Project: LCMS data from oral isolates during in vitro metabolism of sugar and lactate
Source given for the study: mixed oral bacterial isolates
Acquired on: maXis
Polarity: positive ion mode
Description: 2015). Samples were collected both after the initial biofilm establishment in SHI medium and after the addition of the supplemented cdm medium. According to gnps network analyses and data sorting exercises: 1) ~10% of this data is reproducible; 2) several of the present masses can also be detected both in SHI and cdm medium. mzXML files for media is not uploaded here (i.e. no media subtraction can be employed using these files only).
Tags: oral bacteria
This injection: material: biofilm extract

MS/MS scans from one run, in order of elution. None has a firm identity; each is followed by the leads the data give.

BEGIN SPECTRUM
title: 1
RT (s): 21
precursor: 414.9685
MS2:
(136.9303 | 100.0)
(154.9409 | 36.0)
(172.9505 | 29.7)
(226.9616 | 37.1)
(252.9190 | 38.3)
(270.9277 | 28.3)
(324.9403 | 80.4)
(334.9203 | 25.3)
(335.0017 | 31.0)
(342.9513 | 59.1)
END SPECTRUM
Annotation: Mass differences fit HPO3 to 335.0017.

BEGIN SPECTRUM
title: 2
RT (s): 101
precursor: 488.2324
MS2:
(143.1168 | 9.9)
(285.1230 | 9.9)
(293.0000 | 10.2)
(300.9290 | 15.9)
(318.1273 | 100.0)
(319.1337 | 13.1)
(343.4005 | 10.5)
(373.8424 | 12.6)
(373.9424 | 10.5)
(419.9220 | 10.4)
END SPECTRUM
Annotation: [M+H]+ of C24H33N5O4S; a weak lead is Cc1ncsc1-c1ccc(CNC(=O)C2CC(O)CN2C(=O)C(NC(=O)CN)C(C)(C)C)cc1 or something close to it. This scan alone may not settle the call. (p = 0.60).
Possible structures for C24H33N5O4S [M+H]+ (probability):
  Cc1ncsc1-c1ccc(CNC(=O)C2CC(O)CN2C(=O)C(NC(=O)CN)C(C)(C)C)cc1, p=60%
  other, p=40%
Assigned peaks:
  143.1168 C7H15N2O+

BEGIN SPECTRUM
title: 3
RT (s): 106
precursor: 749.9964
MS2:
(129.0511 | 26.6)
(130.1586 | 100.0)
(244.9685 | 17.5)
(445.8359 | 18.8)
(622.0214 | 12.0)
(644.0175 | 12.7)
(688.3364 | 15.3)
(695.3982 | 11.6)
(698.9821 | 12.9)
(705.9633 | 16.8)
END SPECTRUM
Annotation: Small ions: 130.1586 C8H20N+.

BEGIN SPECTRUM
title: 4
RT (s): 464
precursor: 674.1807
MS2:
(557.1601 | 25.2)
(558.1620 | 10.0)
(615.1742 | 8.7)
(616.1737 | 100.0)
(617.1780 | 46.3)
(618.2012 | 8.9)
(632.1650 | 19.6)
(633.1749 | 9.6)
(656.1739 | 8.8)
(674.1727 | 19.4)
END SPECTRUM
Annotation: Mass differences fit C2H2O to 632.1650. Candidate ion formulas, none certain: C35H33NO11P+, score 0.13.

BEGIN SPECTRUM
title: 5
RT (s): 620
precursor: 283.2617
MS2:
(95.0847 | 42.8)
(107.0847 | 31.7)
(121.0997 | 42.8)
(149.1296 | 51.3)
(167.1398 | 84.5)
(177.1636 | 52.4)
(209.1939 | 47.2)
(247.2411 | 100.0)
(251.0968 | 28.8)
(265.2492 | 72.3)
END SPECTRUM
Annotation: Best ion formula, uncertain: C18H35O2+. Much of the strong signal is not assigned to this ion.

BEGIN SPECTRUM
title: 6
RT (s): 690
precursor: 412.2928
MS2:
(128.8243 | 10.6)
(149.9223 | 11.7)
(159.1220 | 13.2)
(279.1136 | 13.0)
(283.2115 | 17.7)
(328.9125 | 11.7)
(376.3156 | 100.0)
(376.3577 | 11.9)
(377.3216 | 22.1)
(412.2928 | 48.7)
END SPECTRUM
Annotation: Mass differences fit HCl to 376.3156.

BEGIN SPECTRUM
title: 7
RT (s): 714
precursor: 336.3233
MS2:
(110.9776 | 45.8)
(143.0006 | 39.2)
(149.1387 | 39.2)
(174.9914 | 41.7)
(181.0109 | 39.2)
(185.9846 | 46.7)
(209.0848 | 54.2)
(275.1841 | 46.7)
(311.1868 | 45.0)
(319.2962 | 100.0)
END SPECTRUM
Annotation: Mass differences fit NH3 to 319.2962.

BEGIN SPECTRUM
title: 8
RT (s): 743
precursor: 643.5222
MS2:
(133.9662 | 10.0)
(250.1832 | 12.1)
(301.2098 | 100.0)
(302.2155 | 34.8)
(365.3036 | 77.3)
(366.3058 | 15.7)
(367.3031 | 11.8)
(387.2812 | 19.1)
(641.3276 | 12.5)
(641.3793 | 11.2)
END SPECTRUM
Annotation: Candidate ion formulas, none certain: C36H72N2O5P+, score 0.09.
